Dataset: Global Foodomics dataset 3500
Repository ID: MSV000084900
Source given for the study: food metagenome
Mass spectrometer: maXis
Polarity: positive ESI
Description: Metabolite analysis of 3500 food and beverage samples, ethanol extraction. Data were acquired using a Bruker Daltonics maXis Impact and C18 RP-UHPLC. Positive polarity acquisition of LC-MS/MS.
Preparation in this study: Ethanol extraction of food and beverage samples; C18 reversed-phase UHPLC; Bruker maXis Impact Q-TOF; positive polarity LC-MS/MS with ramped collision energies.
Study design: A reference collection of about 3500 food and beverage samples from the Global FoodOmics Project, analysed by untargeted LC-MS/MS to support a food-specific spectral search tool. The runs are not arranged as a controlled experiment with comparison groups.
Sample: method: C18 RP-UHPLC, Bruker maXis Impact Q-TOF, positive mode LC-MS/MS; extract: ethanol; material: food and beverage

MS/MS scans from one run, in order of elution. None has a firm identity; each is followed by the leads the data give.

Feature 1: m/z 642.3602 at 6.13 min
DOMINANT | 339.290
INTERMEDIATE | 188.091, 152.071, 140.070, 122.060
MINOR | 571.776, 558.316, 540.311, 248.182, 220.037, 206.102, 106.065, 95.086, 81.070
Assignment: Low-mass fragments fit 152.071 C8H10NO2+, 106.065 C7H8N+, 95.086 C7H11+, 81.070 C6H9+. No formula scored well. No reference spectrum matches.

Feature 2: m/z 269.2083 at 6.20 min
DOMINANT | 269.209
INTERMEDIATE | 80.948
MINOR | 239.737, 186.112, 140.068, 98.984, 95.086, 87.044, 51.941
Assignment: No formula scored well. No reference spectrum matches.

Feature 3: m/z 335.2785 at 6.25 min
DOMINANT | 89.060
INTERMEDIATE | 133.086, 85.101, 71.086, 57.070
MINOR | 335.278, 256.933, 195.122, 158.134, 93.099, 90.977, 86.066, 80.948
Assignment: [M+H]+ of C18H38O5; a weak lead is 2-[2-[2-(2-decoxyethoxy)ethoxy]ethoxy]ethanol, CCCCCCCCCCOCCOCCOCCOCCO or something close to it.
Annotated peaks: 57.070 C4H9+; 71.086 C5H11+; 85.101 C6H13+; 195.122 C8H19O5+; 335.278 C18H39O5+ precursor
Candidates for C18H38O5 [M+H]+, with the chance of each: 2-[2-[2-(2-decoxyethoxy)ethoxy]ethoxy]ethanol, CCCCCCCCCCOCCOCCOCCOCCO (0.68); none of these (0.32)

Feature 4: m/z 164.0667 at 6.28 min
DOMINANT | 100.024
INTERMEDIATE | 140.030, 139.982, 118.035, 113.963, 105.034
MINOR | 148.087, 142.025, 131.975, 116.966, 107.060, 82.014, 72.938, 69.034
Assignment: Low-mass fragments fit 69.034 C4H5O+. No formula scored well. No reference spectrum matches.

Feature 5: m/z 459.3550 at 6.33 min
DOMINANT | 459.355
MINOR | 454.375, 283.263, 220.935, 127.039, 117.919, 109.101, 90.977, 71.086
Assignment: Low-mass fragments fit 127.039 C6H7O3+, 109.101 C8H13+, 71.086 C5H11+. No formula scored well. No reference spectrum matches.

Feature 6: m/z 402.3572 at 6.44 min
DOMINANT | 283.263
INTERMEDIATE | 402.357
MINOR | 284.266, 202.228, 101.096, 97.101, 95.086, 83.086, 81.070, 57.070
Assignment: [M]+ of C23H48NO4; a weak lead is 2-hexadecanoyloxyethyl-bis(2-hydroxyethyl)-methylazanium, CCCCCCCCCCCCCCCC(=O)OCC[N+](C)(CCO)CCO or something close to it.
Annotated peaks: 57.070 C4H9+; 283.263 C18H35O2+; 402.357 C23H48NO4+ precursor
Candidates, with the chance of each: 2-hexadecanoyloxyethyl-bis(2-hydroxyethyl)-methylazanium, CCCCCCCCCCCCCCCC(=O)OCC[N+](C)(CCO)CCO as [M]+ (0.70); 2-[2-[2-(methylamino)ethoxy]ethoxy]ethyl hexadecanoate, CCCCCCCCCCCCCCCC(=O)OCCOCCOCCNC as [M+H]+ (0.05); none of these (0.25)

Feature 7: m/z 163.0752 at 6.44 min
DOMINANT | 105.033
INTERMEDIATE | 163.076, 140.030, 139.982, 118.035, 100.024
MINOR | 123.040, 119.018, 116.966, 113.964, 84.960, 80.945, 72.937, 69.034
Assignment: Composition C10H11O2+; not identified further. May be an in-source fragment.

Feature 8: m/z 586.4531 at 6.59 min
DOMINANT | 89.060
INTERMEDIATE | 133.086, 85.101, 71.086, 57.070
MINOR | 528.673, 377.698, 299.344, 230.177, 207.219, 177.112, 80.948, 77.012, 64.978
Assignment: [M+NH4]+ of C29H60O10; a weak lead is CCCCCCCCCCCOCCOCCOCCOCCOCCOCCOCCOCCOCCO or something close to it. Likely class: Organooxygen compounds.
Annotated peaks: 57.070 C4H9+; 71.086 C5H11+; 85.101 C6H13+; 89.060 C4H9O2+; 133.086 C6H13O3+; 177.112 C8H17O4+
Candidates for C29H60O10 [M+NH4]+, with the chance of each: CCCCCCCCCCCOCCOCCOCCOCCOCCOCCOCCOCCOCCO (0.52); none of these (0.48)

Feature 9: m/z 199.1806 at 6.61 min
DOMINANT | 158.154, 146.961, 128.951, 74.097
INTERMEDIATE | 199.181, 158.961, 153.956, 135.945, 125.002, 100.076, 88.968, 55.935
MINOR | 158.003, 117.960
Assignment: Tentative composition C11H23N2O+. Much of the strong signal is not assigned to this ion.

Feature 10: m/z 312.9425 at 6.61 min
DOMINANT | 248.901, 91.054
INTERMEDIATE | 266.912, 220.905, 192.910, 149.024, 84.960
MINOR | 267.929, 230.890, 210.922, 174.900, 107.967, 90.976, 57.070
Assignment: Likely inorganic or metal-containing ion.

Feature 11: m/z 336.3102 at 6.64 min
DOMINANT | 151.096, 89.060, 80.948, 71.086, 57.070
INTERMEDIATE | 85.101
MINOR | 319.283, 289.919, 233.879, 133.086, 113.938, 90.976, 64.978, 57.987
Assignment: [M+NH4]+ of C18H38O4; probably Triethylene Glycol Monododecyl Ether, CCCCCCCCCCCCOCCOCCOCCO or a near isomer. Likely class: Organooxygen compounds.
Annotated peaks: 57.070 C4H9+; 71.086 C5H11+; 85.101 C6H13+; 151.096 C6H15O4+
Candidates for C18H38O4 [M+NH4]+, with the chance of each: Triethylene Glycol Monododecyl Ether, CCCCCCCCCCCCOCCOCCOCCO (0.75); 2-[2-[2-(10-methylundecoxy)ethoxy]ethoxy]ethanol, CC(C)CCCCCCCCCOCCOCCOCCO (0.03); none of these (0.22)

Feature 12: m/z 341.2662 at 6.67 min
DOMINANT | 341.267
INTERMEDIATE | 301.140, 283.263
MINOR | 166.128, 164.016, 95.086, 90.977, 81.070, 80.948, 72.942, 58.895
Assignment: Composition C18H38NaO4+; not identified further. Another ion of the same compound would help confirm this.

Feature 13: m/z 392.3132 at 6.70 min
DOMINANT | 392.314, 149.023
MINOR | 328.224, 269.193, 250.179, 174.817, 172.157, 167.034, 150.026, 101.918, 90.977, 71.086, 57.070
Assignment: Low-mass fragments fit 71.086 C5H11+, 57.070 C4H9+. No formula scored well. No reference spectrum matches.

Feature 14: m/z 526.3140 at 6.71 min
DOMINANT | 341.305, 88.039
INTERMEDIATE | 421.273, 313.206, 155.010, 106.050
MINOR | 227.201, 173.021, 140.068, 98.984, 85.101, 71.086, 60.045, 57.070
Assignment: A weak lead: LPS 18:0, C24H48NO9P, [M+H]+.
Annotated peaks: 57.070 C4H9+; 60.045 C2H6NO+; 71.086 C5H11+; 85.101 C6H13+; 88.039 C3H6NO2+; 98.984 H4O4P+; 106.050 C3H8NO3+; 155.010 C3H8O5P+; 173.021 C3H10O6P+; 227.201 C14H27O2+; 341.305 C21H41O3+; 421.273 C21H42O6P+

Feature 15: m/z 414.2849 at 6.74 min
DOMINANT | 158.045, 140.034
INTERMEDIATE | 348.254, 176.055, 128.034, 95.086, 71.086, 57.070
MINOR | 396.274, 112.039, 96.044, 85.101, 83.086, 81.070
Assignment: Likely formula C22H39NO6 ([M+H]+, ion C22H40NO6+).
Annotated peaks: 57.070 C4H9+; 71.086 C5H11+; 81.070 C6H9+; 83.086 C6H11+; 85.101 C6H13+; 95.086 C7H11+; 96.044 C5H6NO+; 112.039 C5H6NO2+; 128.034 C5H6NO3+; 140.034 C6H6NO3+; 158.045 C6H8NO4+; 176.055 C6H10NO5+; 348.254 C21H34NO3+ (CH6O3 lost); 396.274 C22H38NO5+ (H2O lost)

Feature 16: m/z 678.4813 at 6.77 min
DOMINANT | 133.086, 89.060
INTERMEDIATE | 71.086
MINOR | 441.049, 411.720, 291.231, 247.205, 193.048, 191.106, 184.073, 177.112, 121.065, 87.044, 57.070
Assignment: [M+NH4]+ of C35H64O11; a weak lead is CC(C)CCCCCCc1ccc(OCCOCCOCCOCCOCCOCCOCCOCCOCCOCCO)cc1 or something close to it. Likely class: Phenol ethers.
Annotated peaks: 57.070 C4H9+; 71.086 C5H11+; 87.044 C4H7O2+; 89.060 C4H9O2+; 121.065 C8H9O+; 133.086 C6H13O3+; 177.112 C8H17O4+; 191.106 C12H15O2+; 247.205 C17H27O+; 291.231 C19H31O2+
Candidates for C35H64O11 [M+NH4]+, with the chance of each: CCCCCCCCCc1ccc(OCCOCCOCCOCCOCCOCCOCCOCCOCCOCCO)cc1 (0.29); CCCCCCC(C)(C)c1ccc(OCCOCCOCCOCCOCCOCCOCCOCCOCCOCCO)cc1 (0.14); CC(C)C(C)CC(C)(C)c1ccc(OCCOCCOCCOCCOCCOCCOCCOCCOCCOCCO)cc1 (0.06); CC(C)CCCCCCc1ccc(OCCOCCOCCOCCOCCOCCOCCOCCOCCOCCO)cc1 (0.03); none of these (0.48)

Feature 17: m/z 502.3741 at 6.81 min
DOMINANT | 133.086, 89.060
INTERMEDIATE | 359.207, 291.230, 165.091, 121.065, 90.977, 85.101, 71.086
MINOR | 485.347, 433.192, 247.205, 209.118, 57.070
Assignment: [M+NH4]+ of C27H48O7; a weak lead is CCCCCCCCCc1ccc(OCCOCCOCCOCCOCCOCCO)cc1 or something close to it.
Annotated peaks: 57.070 C4H9+; 71.086 C5H11+; 85.101 C6H13+; 121.065 C8H9O+; 165.091 C10H13O2+; 209.118 C12H17O3+; 247.205 C17H27O+; 359.207 C18H31O7+; 485.347 C27H49O7+ (NH3 lost)
Candidates for C27H48O7 [M+NH4]+, with the chance of each: CCCCCCCCCc1ccc(OCCOCCOCCOCCOCCOCCO)cc1 (0.41); CCCCCCC(C)(C)c1ccc(OCCOCCOCCOCCOCCOCCO)cc1 (0.15); CCCCCCCCCc1ccccc1OCCOCCOCCOCCOCCOCCO (0.05); none of these (0.39)

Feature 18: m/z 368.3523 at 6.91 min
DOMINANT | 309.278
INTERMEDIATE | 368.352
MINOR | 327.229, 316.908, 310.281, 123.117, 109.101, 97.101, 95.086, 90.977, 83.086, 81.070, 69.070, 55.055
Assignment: A weak lead: FA 18:1 ester of choline, C23H46NO2, [M]+.
Annotated peaks: 55.055 C4H7+; 83.086 C6H11+; 97.101 C7H13+; 309.278 C20H37O2+ (C3H9N lost); 368.352 C23H46NO2+ precursor

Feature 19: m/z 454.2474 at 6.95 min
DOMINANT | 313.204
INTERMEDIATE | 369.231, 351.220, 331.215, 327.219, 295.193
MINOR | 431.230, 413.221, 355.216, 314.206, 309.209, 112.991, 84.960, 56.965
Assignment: No formula scored well. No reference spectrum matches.

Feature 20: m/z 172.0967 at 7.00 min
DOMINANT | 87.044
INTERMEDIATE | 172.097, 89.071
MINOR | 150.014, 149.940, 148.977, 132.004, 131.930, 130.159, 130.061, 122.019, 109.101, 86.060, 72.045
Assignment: Tentative composition C8H14NO3+.
Annotated peaks: 72.045 C3H6NO+; 86.060 C4H8NO+ (C4H6O2 lost); 87.044 C4H7O2+ (C4H7NO lost); 172.097 C8H14NO3+ precursor

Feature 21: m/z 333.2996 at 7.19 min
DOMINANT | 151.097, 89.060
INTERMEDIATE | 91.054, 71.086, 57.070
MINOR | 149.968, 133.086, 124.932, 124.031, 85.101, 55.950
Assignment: [M+H]+ of C19H40O4; a weak lead is 2-[2-(2-tridecoxyethoxy)ethoxy]ethanol, CCCCCCCCCCCCCOCCOCCOCCO or something close to it.
Annotated peaks: 57.070 C4H9+; 71.086 C5H11+; 85.101 C6H13+; 91.054 C7H7+; 151.097 C6H15O4+
Candidates for C19H40O4 [M+H]+, with the chance of each: 2-[2-(2-tridecoxyethoxy)ethoxy]ethanol, CCCCCCCCCCCCCOCCOCCOCCO (0.62); 2-[2-[2-(11-methyldodecoxy)ethoxy]ethoxy]ethanol, CC(C)CCCCCCCCCCOCCOCCOCCO (0.04); none of these (0.34)

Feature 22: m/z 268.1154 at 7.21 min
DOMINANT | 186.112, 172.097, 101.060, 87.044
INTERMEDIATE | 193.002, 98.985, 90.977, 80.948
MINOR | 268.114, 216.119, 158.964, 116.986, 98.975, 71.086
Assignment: Low-mass fragments fit 172.097 C8H14NO3+, 101.060 C5H9O2+, 87.044 C4H7O2+, 71.086 C5H11+. No formula scored well. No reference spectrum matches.

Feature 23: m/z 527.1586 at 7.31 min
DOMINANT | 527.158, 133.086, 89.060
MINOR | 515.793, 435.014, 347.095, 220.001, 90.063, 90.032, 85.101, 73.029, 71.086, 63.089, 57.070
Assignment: Candidate ion formulas, none certain: C18H32NaO16+ 0.55; C24H31O11S+ 0.18. The first would be C18H32O16 as [M+Na]+. Assuming C18H32NaO16+: peaks explained: 347.095 C12H20NaO10+, 133.086 C6H13O3+, 89.060 C4H9O2+, 85.101 C6H13+, 73.029 C3H5O2+, 71.086 C5H11+, 57.070 C4H9+. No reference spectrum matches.

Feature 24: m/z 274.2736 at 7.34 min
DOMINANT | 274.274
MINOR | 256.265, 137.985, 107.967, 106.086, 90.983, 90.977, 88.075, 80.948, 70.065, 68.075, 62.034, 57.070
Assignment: Composition C16H36NO2+; not identified further.

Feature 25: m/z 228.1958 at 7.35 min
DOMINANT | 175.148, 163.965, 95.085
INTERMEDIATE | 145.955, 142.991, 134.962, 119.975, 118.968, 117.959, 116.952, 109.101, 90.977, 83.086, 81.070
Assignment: Composition C13H26NO2+; not identified further.

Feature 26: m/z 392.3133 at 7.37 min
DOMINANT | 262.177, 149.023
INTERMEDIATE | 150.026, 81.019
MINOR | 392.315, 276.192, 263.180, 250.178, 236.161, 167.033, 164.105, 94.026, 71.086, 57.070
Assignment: Low-mass fragments fit 71.086 C5H11+, 57.070 C4H9+. No formula scored well. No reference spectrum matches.

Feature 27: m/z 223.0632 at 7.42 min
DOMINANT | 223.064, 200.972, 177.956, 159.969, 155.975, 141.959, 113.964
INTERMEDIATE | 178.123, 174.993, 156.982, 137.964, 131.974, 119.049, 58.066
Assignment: Low-mass fragments fit 58.066 C3H8N+. No formula scored well. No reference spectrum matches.

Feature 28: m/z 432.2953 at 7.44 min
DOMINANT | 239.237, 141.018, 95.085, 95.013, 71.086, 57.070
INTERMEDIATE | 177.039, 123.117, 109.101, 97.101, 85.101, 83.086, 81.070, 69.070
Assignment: [M+NH4]+ of C22H38O7; a weak lead is Ascorbyl palmitate, CCCCCCCCCCCCCCCC(=O)OCC(O)C1OC(=O)C(O)=C1O or something close to it.
Annotated peaks: 57.070 C4H9+; 69.070 C5H9+; 71.086 C5H11+; 81.070 C6H9+; 83.086 C6H11+; 85.101 C6H13+; 95.013 C5H3O2+; 95.085 C7H11+; 97.101 C7H13+; 109.101 C8H13+; 123.117 C9H15+; 141.018 C6H5O4+; 177.039 C6H9O6+; 239.237 C16H31O+
Candidates for C22H38O7 [M+NH4]+, with the chance of each: Ascorbyl palmitate, CCCCCCCCCCCCCCCC(=O)OCC(O)C1OC(=O)C(O)=C1O (0.54); CCCCCCCCCCCCCCCC(=O)OC1=C(O)C(=O)OC1C(O)CO (0.05); none of these (0.41)

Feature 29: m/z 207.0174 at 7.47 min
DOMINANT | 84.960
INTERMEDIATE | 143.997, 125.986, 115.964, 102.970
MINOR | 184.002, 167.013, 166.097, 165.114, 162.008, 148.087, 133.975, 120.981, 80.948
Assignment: Likely inorganic or metal-containing ion.
